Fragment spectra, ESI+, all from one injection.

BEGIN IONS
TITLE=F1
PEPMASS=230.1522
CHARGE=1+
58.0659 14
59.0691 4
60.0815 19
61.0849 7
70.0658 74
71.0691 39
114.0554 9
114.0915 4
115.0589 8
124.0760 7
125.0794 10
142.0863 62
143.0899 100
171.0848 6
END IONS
Low-mass fragments fit 124.0760 C7H10NO+, 114.0554 C5H8NO2+, 70.0658 C4H8N+, 60.0815 C3H10N+, 58.0659 C3H8N+. The spectrum may be mixed. Retention 1.9 min. CE 40.

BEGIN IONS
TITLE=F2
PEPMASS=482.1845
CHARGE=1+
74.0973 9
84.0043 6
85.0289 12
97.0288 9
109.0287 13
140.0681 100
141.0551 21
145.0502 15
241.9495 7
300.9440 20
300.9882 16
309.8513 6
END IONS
Low-mass fragments fit 145.0502 C6H9O4+, 141.0551 C7H9O3+, 109.0287 C6H5O2+, 97.0288 C5H5O2+, 85.0289 C4H5O2+, 74.0973 C4H12N+. Retention 1.9 min. CE 40.

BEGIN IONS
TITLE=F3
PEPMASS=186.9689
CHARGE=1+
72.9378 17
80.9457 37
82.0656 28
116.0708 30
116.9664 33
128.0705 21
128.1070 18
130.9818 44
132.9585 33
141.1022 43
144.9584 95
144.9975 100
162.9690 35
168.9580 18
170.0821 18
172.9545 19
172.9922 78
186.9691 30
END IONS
Neutral losses: C2H2O to 144.9584. The spectrum may be mixed. Retention 1.8 min. CE 40.

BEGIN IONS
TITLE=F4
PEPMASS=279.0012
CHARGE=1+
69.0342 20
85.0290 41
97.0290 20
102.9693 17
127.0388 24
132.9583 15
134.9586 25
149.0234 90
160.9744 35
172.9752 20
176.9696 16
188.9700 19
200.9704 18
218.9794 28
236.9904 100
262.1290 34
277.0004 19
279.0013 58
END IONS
Likely metal adduct ion. Confidence 0.56. The spectrum may be mixed. Retention 1.9 min. CE 40.

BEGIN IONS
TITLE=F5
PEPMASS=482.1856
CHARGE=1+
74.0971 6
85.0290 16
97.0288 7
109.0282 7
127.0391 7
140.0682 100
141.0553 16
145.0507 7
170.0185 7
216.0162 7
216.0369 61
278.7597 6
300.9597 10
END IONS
Low-mass fragments fit 141.0553 C7H9O3+, 127.0391 C6H7O3+, 97.0288 C5H5O2+, 85.0290 C4H5O2+, 74.0971 C4H12N+. Retention 1.9 min. CE 40.

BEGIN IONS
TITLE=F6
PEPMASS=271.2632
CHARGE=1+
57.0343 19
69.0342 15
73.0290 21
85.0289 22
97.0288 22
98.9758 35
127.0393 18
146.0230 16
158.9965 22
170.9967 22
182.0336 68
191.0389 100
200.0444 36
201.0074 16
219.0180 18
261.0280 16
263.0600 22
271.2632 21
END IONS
Best ion formula, uncertain: C17H35O2+. A better scan would help confirm this. Some main peaks are unassigned, so the spectrum may be mixed. The spectrum may be mixed. Retention 1.8 min. CE 40.

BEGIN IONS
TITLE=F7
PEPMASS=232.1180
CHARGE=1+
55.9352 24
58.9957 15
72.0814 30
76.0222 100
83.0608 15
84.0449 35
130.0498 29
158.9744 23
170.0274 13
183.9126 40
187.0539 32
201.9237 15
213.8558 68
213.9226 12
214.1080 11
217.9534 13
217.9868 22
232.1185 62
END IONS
Best ion formula, uncertain: C10H18NO5+. The call may need more than this one scan. Some main peaks are unassigned, so the spectrum may be mixed. The spectrum may be mixed. Retention 1.9 min. CE 40.

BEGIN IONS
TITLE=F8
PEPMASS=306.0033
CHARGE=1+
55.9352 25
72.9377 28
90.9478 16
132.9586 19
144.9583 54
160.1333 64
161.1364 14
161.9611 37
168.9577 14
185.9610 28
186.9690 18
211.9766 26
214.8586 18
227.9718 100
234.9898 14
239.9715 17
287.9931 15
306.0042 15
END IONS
Likely inorganic or metal-containing ion. Confidence 0.80. Retention 1.9 min. CE 40.

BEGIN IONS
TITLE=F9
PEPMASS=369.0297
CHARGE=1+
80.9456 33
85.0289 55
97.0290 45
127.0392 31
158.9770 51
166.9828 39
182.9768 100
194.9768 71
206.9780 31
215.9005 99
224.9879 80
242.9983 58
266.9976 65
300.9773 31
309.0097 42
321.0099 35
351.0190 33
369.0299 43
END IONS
Neutral losses: C2H4O2 to 309.0097, C6H10O5 to 206.9780. Low-mass fragments fit 127.0392 C6H7O3+, 97.0290 C5H5O2+, 85.0289 C4H5O2+. Retention 1.8 min. CE 40.

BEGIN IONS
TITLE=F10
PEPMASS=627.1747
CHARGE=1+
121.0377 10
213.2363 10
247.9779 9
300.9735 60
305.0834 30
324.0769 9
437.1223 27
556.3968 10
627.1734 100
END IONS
Best ion formula, uncertain: C22H36NaO19+. A better scan would help confirm this. Retention 1.9 min. CE 40.

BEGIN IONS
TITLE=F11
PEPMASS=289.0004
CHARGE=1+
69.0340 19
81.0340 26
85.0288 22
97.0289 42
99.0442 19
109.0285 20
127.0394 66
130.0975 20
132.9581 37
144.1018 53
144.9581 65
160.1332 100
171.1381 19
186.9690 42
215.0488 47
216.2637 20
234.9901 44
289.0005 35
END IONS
Low-mass fragments fit 127.0394 C6H7O3+, 109.0285 C6H5O2+, 99.0442 C5H7O2+, 97.0289 C5H5O2+, 85.0288 C4H5O2+, 81.0340 C5H5O+, 69.0340 C4H5O+. The spectrum may be mixed. Retention 1.9 min. CE 40.

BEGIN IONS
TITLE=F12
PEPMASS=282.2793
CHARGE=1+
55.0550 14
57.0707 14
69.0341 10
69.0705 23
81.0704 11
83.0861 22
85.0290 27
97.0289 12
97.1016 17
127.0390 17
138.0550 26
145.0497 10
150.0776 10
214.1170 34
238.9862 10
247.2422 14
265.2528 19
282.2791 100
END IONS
Neutral losses: NH3 to 265.2528, H2O + NH3 to 247.2422. Low-mass fragments fit 97.1016 C7H13+, 83.0861 C6H11+, 81.0704 C6H9+, 69.0705 C5H9+, 69.0341 C4H5O+, 57.0707 C4H9+. Retention 1.8 min. CE 40.

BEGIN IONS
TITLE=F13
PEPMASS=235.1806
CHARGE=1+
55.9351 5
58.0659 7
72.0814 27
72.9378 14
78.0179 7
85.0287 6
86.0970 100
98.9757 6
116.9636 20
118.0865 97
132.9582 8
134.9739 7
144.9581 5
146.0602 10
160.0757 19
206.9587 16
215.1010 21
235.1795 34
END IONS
Best ion formula, uncertain: C14H23N2O+. A better scan would help confirm this. The spectrum may be mixed. Retention 1.9 min. CE 40.

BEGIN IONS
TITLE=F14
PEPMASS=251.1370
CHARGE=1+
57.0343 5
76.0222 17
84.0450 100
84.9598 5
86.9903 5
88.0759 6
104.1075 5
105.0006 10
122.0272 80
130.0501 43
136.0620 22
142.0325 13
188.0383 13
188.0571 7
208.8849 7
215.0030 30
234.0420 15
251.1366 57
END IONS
Composition C11H20N2NaO3+; not identified further. Another ion of the same compound would help confirm this. The spectrum may be mixed. Retention 1.9 min. CE 40.

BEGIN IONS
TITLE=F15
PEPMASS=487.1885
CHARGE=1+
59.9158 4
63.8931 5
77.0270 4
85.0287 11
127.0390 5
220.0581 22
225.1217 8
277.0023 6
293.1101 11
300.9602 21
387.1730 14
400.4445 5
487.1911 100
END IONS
[M+Na]+ of C19H32N2O11; a weak lead is COC1=C(NC(CCC(N)=O)COC2OC(CO)C(O)C(O)C2O)CC(O)(CO)CC1=O or something close to it. Another ion of the same compound would help confirm this. Confidence 0.51. The spectrum may be mixed. Retention 1.9 min. CE 40.
Annotated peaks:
  487.1911 C19H32N2NaO11+ precursor
  225.1217 C9H18N2NaO3+
  220.0581 C9H11NNaO4+
  127.0390 C6H7O3+
  85.0287 C4H5O2+
  77.0270 C5H3N+•

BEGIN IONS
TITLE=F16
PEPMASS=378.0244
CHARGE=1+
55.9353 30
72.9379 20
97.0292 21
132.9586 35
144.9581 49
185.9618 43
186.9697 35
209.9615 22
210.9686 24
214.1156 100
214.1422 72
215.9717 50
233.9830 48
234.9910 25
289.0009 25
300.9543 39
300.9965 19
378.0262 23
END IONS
Likely inorganic or metal-containing ion. Confidence 0.80. Retention 1.9 min. CE 40.

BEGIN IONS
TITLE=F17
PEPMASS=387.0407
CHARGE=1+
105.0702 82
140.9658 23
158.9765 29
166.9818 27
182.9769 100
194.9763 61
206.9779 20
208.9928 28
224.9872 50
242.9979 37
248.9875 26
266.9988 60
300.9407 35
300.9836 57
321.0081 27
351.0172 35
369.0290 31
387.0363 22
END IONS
Neutral losses: C6H12O6 to 206.9779. Low-mass fragments fit 105.0702 C8H9+. Retention 1.8 min. CE 40.

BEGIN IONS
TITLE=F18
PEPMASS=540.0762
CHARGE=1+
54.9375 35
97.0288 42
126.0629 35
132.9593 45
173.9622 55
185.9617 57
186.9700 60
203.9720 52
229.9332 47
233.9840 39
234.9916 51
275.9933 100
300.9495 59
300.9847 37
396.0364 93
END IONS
Likely inorganic or metal-containing ion. Confidence 0.80. Retention 1.9 min. CE 40.

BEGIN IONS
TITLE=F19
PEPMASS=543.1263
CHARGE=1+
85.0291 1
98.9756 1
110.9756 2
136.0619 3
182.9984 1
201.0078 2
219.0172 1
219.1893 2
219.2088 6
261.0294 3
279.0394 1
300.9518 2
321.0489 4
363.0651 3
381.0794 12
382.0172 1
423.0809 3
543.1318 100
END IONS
Neutral losses: C6H12O6 to 363.0651. Low-mass fragments fit 136.0619 C5H6N5+, 85.0291 C4H5O2+. Retention 1.9 min. CE 40.

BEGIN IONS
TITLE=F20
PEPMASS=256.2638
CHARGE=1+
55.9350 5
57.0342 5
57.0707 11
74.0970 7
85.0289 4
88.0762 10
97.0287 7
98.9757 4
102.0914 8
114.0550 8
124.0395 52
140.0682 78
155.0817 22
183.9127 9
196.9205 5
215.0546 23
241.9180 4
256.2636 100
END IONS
Best ion formula, uncertain: C16H34NO+. The call may need more than this one scan. Some main peaks are unassigned, so the spectrum may be mixed. The spectrum may be mixed. Retention 1.9 min. CE 40.

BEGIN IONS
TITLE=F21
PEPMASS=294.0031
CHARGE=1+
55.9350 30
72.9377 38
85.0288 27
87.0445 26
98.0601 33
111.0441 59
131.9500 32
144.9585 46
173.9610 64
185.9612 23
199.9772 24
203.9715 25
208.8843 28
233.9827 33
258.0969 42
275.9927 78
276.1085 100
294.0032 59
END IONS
Neutral losses: H2O to 275.9927, C2H4O2 to 233.9827, C6H10O5 to 131.9500. Low-mass fragments fit 98.0601 C5H8NO+, 87.0445 C4H7O2+, 85.0288 C4H5O2+. Retention 1.9 min. CE 40.

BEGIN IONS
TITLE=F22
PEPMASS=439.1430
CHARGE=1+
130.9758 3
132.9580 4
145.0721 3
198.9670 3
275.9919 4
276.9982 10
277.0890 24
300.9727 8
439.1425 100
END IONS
Likely formula C15H28O13 ([M+Na]+, ion C15H28NaO13+). Retention 1.9 min. CE 40.

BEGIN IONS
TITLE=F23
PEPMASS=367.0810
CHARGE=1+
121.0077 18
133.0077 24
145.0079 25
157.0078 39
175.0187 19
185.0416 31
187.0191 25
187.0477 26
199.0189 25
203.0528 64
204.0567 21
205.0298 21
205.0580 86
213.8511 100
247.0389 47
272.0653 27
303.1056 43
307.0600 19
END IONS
Unknown. The spectrum may be mixed. Retention 1.9 min. CE 40.

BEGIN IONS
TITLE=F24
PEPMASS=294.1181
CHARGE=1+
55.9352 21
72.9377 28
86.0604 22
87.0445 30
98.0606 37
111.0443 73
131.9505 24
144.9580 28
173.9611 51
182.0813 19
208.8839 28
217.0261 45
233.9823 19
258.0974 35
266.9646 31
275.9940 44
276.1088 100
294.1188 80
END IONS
Likely formula C11H19NO8 ([M+H]+, ion C11H20NO8+). Some main peaks are unassigned, so the spectrum may be mixed. Retention 1.9 min. CE 40.

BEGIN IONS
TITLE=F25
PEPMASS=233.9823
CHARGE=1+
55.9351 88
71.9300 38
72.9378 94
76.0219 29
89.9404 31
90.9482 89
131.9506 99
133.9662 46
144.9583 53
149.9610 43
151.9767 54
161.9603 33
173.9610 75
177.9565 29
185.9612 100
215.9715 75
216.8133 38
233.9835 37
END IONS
Likely inorganic or metal-containing ion. Confidence 0.80. Retention 1.9 min. CE 40.

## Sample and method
Species: Triticum aestivum
Instrument: Thermo Q Exactive HF-X Orbitrap
This injection: method: positive polarity, C18; extract: 80% methanol; strain: Zhoumai 22; material: grain; chromatography: Reversed phase; Thermo Hypersil GOLD C18 (100 x 2.1mm, 1.9um); sample source: wheat grains
Title: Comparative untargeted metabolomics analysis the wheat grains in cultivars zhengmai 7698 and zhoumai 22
